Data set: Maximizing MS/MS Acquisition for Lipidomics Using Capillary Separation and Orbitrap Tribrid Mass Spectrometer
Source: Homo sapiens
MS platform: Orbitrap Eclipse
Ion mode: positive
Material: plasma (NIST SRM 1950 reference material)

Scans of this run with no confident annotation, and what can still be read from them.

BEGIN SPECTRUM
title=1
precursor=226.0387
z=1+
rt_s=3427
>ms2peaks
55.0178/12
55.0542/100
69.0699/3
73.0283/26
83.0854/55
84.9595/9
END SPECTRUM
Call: Fragments with one fitting formula: 73.0283 C3H5O2+, 55.0542 C4H7+, 55.0178 C3H3O+. Candidate ion formulas, none certain: C6H12NO6S+ (72% of fragment height). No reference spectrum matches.

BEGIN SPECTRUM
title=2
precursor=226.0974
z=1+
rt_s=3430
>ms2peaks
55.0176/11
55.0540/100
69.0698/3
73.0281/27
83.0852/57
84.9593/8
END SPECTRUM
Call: Fragments with one fitting formula: 83.0852 C6H11+, 55.0540 C4H7+, 55.0176 C3H3O+. No confident formula. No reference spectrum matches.

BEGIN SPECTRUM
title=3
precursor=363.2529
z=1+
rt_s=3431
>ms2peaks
54.2282/8
57.0696/22 <C4H9+>
73.1302/6
77.5298/5
127.1652/7
149.0226/100 <C8H5O3+>
181.5670/11
181.5854/11
328.4256/6
END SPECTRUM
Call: Tentatively Diheptyl phthalate, CCCCCCCOC(=O)c1ccccc1C(=O)OCCCCCCC or a related isomer (C22H34O4, [M+H]+).
Candidates for C22H34O4 [M+H]+, with the chance of each: Diheptyl phthalate, CCCCCCCOC(=O)c1ccccc1C(=O)OCCCCCCC: 0.38; Diisoheptyl phthalate, CC(C)CCCCOC(=O)c1ccccc1C(=O)OCCCCC(C)C: 0.21; 2-(12-methyltridecoxycarbonyl)benzoic acid, CC(C)CCCCCCCCCCCOC(=O)c1ccccc1C(=O)O: 0.04; other: 0.37

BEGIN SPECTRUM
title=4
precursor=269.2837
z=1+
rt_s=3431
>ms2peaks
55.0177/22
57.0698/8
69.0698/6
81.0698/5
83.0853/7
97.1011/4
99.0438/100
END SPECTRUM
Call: Best ion formula, uncertain: C18H37O+. Much of the strong signal is not assigned to this ion.

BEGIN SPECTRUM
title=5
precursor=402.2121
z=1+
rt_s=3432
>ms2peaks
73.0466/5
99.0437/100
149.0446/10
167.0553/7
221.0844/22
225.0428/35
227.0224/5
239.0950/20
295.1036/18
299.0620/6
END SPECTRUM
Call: Reads as siloxane background ion.

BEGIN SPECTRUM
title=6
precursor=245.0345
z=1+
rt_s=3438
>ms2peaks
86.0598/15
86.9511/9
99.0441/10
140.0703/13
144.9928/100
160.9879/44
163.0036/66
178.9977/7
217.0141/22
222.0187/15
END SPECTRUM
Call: Fragments with one fitting formula: 86.0598 C4H8NO+. No confident formula. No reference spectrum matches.

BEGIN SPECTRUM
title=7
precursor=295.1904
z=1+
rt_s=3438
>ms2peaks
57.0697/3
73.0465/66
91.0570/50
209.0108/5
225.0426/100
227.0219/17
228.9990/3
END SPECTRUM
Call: Reads as siloxane background ion.

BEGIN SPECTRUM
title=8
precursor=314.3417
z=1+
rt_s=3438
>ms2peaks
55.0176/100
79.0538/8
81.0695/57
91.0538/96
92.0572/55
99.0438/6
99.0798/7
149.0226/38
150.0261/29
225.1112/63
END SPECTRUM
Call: Fragments with one fitting formula: 99.0798 C6H11O+, 99.0438 C5H7O2+, 91.0538 C7H7+, 81.0695 C6H9+, 79.0538 C6H7+, 55.0176 C3H3O+. No confident formula. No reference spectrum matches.

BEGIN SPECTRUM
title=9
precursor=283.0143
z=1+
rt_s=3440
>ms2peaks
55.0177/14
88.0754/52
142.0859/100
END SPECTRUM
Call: Fragments with one fitting formula: 55.0177 C3H3O+. No confident formula. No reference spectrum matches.

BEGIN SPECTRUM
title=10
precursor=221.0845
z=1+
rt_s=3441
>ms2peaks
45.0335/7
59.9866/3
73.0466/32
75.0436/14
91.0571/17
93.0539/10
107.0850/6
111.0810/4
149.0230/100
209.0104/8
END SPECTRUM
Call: Fragments with one fitting formula: 107.0850 C8H11+, 93.0539 C3H9O3+, 75.0436 C3H7O2+, 45.0335 C2H5O+. No confident formula. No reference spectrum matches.

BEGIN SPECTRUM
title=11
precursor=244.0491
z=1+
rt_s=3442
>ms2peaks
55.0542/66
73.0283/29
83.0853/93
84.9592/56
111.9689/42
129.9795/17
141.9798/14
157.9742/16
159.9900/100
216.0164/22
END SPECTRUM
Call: Neutral losses: C2H4 to 216.0164. Fragments with one fitting formula: 83.0853 C6H11+, 73.0283 C3H5O2+, 55.0542 C4H7+. No confident formula. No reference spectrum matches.

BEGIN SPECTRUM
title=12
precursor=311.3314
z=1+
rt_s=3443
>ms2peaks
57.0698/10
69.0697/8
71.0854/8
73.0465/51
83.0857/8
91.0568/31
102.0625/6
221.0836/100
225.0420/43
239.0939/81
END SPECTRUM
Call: Reads as siloxane background ion.

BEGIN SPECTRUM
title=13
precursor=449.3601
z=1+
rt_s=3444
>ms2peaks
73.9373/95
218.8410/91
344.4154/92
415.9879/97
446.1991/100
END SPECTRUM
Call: The ion is C26H50NaO4+. This ion alone may not settle the call. Much of the strong signal is not assigned to this ion.

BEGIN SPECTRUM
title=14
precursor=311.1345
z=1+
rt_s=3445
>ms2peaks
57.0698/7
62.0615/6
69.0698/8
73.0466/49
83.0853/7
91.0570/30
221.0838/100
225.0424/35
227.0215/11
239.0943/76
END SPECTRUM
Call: Reads as siloxane background ion.

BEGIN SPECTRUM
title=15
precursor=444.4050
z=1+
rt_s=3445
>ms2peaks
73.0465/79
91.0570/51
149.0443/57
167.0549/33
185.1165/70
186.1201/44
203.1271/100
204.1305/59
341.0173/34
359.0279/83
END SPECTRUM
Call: Likely formula C26H50O4 ([M+NH4]+, ion C26H54NO4+). Much of the strong signal is not assigned to this ion.

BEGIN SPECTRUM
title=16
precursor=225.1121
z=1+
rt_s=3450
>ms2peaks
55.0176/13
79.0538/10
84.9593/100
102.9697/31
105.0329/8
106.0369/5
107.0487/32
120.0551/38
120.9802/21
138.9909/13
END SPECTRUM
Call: The ion is C12H17O4+. A better scan would help confirm this. Much of the strong signal is not assigned to this ion.

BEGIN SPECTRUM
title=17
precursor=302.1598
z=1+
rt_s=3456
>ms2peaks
48.4148/20
48.4175/25
54.2272/8
74.8288/7
99.0436/100 <C5H7O2+>
115.5109/6
119.8538/6
181.5716/25
220.9912/6
232.5728/6
END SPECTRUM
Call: The ion is C14H24NO6+.

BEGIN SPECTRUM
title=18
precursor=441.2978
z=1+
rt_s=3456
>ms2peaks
80.9701/6
99.0437/100 <C5H7O2+>
136.8651/6
138.1375/6
207.2658/6
305.1689/7
328.8508/6
352.1138/15
425.4458/6
441.2969/15 <C26H42NaO4+ precursor>
END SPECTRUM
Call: [M+Na]+ of C26H42O4; best candidate, uncertain: Maxacalcitol, C=C1C(=CC=C2CCCC3(C)C2CCC3C(C)OCCC(C)(C)O)CC(O)CC1O.
Candidates for C26H42O4 [M+Na]+, with the chance of each: Maxacalcitol, C=C1C(=CC=C2CCCC3(C)C2CCC3C(C)OCCC(C)(C)O)CC(O)CC1O: 0.64; other: 0.36

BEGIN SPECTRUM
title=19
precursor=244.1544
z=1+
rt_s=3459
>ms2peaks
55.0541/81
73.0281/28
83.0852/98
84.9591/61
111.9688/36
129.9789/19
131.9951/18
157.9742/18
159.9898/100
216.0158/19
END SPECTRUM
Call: Best ion formula, uncertain: C12H22NO4+. Much of the strong signal is not assigned to this ion.

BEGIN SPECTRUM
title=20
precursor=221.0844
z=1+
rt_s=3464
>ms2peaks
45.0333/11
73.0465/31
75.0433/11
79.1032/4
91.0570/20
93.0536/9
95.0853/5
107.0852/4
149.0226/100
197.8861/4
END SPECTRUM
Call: Fragments with one fitting formula: 95.0853 C7H11+, 45.0333 C2H5O+. No confident formula. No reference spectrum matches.

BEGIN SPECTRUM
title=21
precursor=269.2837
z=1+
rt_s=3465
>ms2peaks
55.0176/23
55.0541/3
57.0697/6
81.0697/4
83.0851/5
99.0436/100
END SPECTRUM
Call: Best ion formula, uncertain: C18H37O+. Much of the strong signal is not assigned to this ion.

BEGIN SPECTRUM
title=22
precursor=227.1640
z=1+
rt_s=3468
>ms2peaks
55.0178/12 <C3H3O+>
55.0542/100 <C4H7+>
73.0283/23 <C3H5O2+>
83.0854/46 <C6H11+>
84.9595/6
END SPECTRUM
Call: Likely formula C13H22O3 ([M+H]+, ion C13H23O3+).

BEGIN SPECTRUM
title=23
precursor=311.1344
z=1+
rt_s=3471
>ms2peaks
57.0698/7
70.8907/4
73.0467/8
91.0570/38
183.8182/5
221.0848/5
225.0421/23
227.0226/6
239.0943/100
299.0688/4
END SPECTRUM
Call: Reads as siloxane background ion. A better scan would help confirm this.

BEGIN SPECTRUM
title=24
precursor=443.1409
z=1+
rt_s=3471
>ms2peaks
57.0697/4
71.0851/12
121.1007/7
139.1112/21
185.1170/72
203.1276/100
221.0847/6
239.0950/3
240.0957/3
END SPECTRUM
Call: Fragments with one fitting formula: 139.1112 C9H15O+, 121.1007 C9H13+, 71.0851 C5H11+. No confident formula. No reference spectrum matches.

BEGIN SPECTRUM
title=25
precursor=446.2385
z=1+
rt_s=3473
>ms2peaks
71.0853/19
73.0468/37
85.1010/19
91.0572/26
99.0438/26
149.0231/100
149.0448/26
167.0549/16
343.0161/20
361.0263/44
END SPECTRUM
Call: Fragments with one fitting formula: 99.0438 C5H7O2+, 85.1010 C6H13+, 71.0853 C5H11+. No confident formula. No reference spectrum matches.

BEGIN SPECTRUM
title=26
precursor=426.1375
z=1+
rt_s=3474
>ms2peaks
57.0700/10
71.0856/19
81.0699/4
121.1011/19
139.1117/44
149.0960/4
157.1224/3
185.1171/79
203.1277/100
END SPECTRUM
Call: Candidate ion formulas, none certain: C17H25NNaO10+ (96% of fragment height); C23H24NO5S+ (96% of fragment height). Top candidate: [M+Na]+ of C17H25NO10. Assuming C17H25NNaO10+: fragments: 203.1277 C10H19O4+, 185.1171 C10H17O3+, 139.1117 C9H15O+, 121.1011 C9H13+, 71.0856 C5H11+, 57.0700 C4H9+. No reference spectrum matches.

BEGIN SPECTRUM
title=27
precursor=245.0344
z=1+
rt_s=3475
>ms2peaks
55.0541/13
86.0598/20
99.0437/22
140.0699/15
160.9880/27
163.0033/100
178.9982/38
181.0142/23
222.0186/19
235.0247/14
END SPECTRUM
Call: Reads as iron adduct ion (FeC8H15NO4+).

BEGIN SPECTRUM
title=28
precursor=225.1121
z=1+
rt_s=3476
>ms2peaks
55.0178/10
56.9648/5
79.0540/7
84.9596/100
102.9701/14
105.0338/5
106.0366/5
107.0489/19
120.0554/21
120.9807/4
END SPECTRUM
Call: The ion is C12H17O4+. A better scan would help confirm this. Much of the strong signal is not assigned to this ion.

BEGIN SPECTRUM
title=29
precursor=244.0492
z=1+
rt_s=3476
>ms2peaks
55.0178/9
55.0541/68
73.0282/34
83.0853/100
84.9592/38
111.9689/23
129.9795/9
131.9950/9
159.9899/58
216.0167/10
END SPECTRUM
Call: Neutral losses: C2H4 to 216.0167. Fragments with one fitting formula: 83.0853 C6H11+, 73.0282 C3H5O2+, 55.0541 C4H7+, 55.0178 C3H3O+. No confident formula. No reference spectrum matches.

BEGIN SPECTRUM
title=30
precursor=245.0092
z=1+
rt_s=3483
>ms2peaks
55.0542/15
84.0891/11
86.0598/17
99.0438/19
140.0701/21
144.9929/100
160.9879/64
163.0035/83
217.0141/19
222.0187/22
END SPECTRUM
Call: Neutral losses: CO to 217.0141. Fragments with one fitting formula: 99.0438 C5H7O2+. No confident formula. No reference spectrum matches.

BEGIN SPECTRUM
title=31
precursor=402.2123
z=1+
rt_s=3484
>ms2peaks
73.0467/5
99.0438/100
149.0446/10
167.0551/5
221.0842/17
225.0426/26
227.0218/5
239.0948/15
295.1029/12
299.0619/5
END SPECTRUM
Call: Reads as siloxane background ion.

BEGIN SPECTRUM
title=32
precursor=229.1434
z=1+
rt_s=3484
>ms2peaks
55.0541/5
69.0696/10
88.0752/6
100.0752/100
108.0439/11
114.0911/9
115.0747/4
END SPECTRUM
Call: Best ion formula, uncertain: C12H21O4+. This ion alone may not settle the call. Much of the strong signal is not assigned to this ion.

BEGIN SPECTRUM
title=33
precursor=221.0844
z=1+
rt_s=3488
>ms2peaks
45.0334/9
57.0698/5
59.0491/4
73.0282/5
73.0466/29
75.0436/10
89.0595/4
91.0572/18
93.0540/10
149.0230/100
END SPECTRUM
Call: Fragments with one fitting formula: 93.0540 C3H9O3+, 75.0436 C3H7O2+, 45.0334 C2H5O+. No confident formula. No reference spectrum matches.

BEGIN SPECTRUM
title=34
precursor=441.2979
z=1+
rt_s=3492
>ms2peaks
99.0438/100 <C5H7O2+>
125.9473/4
125.9595/4
345.9800/5
352.1140/14
END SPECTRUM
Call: [M+Na]+ of C26H42O4, probably Maxacalcitol, C=C1C(=CC=C2CCCC3(C)C2CCC3C(C)OCCC(C)(C)O)CC(O)CC1O.
Candidates for C26H42O4 [M+Na]+, with the chance of each: Maxacalcitol, C=C1C(=CC=C2CCCC3(C)C2CCC3C(C)OCCC(C)(C)O)CC(O)CC1O: 0.71; other: 0.29
